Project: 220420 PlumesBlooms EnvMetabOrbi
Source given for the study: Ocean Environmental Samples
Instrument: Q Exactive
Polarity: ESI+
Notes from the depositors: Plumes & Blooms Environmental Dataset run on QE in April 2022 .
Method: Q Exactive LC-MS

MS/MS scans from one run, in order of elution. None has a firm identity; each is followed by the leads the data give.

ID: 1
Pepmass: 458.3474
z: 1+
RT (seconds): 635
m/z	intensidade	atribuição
85.101	214	C6H13+
89.060	784
121.065	694	C8H9O+
133.086	587
165.091	503	C10H13O2+
209.117	239	C12H17O3+
247.206	181	C17H27O+
291.232	216
315.180	1000	C16H27O6+
441.321	270	C25H45O6+ (NH3 lost)
$$$$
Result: [M+NH4]+ of C25H44O6; a weak lead is CCCCCCCCCc1ccc(OCCOCCOCCOCCOCCO)cc1 or something close to it. (p = 0.51).
Ranked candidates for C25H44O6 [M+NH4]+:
- CCCCCCC(C)(C)c1ccc(OCCOCCOCCOCCOCCO)cc1: 28%
- CCCCCCCCCc1ccc(OCCOCCOCCOCCOCCO)cc1: 14%
- something else: 58%

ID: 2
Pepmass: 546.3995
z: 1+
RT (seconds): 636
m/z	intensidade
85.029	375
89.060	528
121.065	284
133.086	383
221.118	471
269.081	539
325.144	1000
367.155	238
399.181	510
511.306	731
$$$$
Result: Tentative composition C29H56NO8+. This scan alone may not settle the call.

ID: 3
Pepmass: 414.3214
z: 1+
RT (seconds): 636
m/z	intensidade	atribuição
85.101	183	C6H13+
89.060	441
93.070	86	C7H9+
121.065	648	C8H9O+
133.086	234
165.091	436	C10H13O2+
177.112	57
209.118	118	C12H17O3+
271.154	1000	C14H23O5+
397.295	75	C23H41O5+ (NH3 lost)
$$$$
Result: C23H44NO5+; most likely C23H40O5 as [M+NH4]+. No structure assigned. (p = 1.00).
Ranked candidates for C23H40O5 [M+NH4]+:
- CCCCCCC(C)(C)c1ccc(OCCOCCOCCOCCO)cc1: 30%
- something else: 70%

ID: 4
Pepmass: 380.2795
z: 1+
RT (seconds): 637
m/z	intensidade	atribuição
89.060	286
95.086	170	C7H11+
99.080	126	C6H11O+
133.086	166
159.117	144	C12H15+
205.122	123	C13H17O2+
233.117	737
251.128	1000	C14H19O4+
307.191	294	C18H27O4+ (C4H11N lost)
309.243	138	C19H33O3+ (C3H5NO lost)
$$$$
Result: C22H38NO4+; most likely C22H34O4 as [M+NH4]+. No structure assigned. (p = 0.89)

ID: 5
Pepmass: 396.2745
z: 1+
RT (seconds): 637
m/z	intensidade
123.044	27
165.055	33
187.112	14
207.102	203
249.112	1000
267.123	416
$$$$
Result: Tentative composition C22H38NO5+. Some main peaks are unassigned, so the spectrum may be mixed.

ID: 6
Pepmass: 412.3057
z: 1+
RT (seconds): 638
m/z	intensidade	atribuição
103.039	69	C4H7O3+
123.117	46	C9H15+
155.143	105	C10H19O+
185.153	91
209.117	509	C12H17O3+
237.112	840
255.123	316	C13H19O5+
261.185	104
293.175	262
311.185	1000	C17H27O5+
$$$$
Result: C23H42NO5+; most likely C23H38O5 as [M+NH4]+. No structure assigned. (p = 0.79)

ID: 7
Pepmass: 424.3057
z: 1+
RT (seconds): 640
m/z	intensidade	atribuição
81.070	104	C6H9+
84.081	156	C5H10N+
89.060	1000
95.086	98	C7H11+
100.076	85	C5H10NO+
107.086	92	C8H11+
109.101	104	C8H13+
133.086	569
193.086	142	C11H13O3+
239.149	467
$$$$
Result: Tentative composition C24H42NO5+. (p = 0.56)

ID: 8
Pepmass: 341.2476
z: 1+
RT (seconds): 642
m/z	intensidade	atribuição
93.070	693	C7H9+
95.086	285	C7H11+
107.086	439	C8H11+
111.081	251	C7H11O+
117.055	1000
118.058	352
159.117	228	C12H15+
187.148	422	C14H19+
211.096	366
212.100	380
$$$$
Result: The ion is C23H33O2+. This scan alone may not settle the call. (p = 0.98)
